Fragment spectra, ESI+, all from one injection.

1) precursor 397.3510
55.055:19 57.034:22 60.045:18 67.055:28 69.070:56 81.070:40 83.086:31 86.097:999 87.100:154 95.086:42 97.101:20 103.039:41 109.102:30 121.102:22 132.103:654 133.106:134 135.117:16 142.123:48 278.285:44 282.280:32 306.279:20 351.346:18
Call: Tentatively the lipid FA 18:1 amide of leucine (C24H45NO3, [M+H]+). The selected precursor is its M+1 isotope peak. (p = 0.50). Observed at 346 s.

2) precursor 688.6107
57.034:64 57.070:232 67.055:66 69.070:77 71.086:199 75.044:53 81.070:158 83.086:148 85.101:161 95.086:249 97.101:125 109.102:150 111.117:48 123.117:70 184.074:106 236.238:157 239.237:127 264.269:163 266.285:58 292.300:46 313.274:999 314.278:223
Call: C40H82NO7+; most likely C40H78O7 as [M+NH4]+. No structure assigned. Class: Glycerolipids. (p = 0.90). Observed at 368 s.
Peak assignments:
57.034: C3H5O+
57.070: C4H9+
67.055: C5H7+
69.070: C5H9+
71.086: C5H11+
75.044: C3H7O2+
81.070: C6H9+
83.086: C6H11+
85.101: C6H13+
95.086: C7H11+
97.101: C7H13+
109.102: C8H13+
111.117: C8H15+
123.117: C9H15+
184.074: C9H12O4+•
236.238: C16H30N+
239.237: C16H31O+
264.269: C18H34N+
266.285: C18H36N+
292.300: C20H38N+
313.274: C19H37O3+
Candidates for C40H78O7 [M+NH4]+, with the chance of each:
CCCCCCCCCCCCCCCCCC(=O)OCC(O)COCC(O)COC(=O)CCCCCCCCCCCCCCC (in silico): 6%
CCCCCCCCCCCCCCCCCC(=O)OCC(COC(=O)CCCCCCCCCCCCCCC)OCC(O)CO: 4%
CCCCCCCCCCCCCCCCCC(=O)OCC(CO)OC(CO)COC(=O)CCCCCCCCCCCCCCC: 4%
other: 86%

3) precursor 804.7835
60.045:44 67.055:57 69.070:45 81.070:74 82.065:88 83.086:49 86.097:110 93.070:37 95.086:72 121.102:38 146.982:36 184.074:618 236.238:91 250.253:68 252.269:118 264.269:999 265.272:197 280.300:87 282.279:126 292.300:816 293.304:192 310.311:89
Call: Fragments with one fitting formula: 95.086 C7H11+, 86.097 C5H12N+, 82.065 C5H8N+, 81.070 C6H9+, 67.055 C5H7+. Observed at 373 s.

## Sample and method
Organism: Mus musculus
Mass spectrometer: Q-Exactive
Preparation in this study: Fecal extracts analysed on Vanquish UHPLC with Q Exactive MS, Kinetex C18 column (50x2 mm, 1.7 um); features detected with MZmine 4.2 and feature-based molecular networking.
Material: feces
Genotype: Apoe knockout
Project: ApoEKO IHC mousegut
